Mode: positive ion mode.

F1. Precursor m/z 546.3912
[86.0967,14.7%] [C5H12N+] [104.1072,53.6%] [C5H14NO+] [108.0682,10.4%] [124.9998,27.1%] [C2H6O4P+] [166.0621,8.6%] [C5H13NO3P+] [181.0256,7.8%] [C5H10O5P+] [184.0737,52.6%] [C5H15NO4P+] [240.1000,7.0%] [504.3465,4.5%] [C26H51NO6P+ (C3H6 lost)] [546.3926,100.0%] [precursor]
Which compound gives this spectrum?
Tentatively the lipid LPC O-21:3 (C29H56NO6P, [M+H]+). (p = 0.54). Eluted at 739 s.

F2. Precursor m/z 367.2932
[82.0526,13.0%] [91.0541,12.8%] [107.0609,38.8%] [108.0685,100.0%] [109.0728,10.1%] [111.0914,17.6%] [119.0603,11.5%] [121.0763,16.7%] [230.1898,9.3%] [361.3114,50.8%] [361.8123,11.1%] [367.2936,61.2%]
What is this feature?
Small ions: 111.0914 C6H11N2+, 91.0541 C7H7+. Eluted at 742 s.

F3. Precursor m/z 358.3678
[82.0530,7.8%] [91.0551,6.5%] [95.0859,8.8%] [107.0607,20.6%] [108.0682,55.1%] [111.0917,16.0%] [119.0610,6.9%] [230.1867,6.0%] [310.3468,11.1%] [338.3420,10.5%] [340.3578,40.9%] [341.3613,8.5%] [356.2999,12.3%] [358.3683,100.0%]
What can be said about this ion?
Best ion formula, uncertain: C22H48NO2+. Eluted at 743 s.

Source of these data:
Organism or sample type: Spongionella (sponge)
Extract: dichloromethane-methanol (1:1)
Setting: Solomon Islands
Material: frozen sponge tissue
Method: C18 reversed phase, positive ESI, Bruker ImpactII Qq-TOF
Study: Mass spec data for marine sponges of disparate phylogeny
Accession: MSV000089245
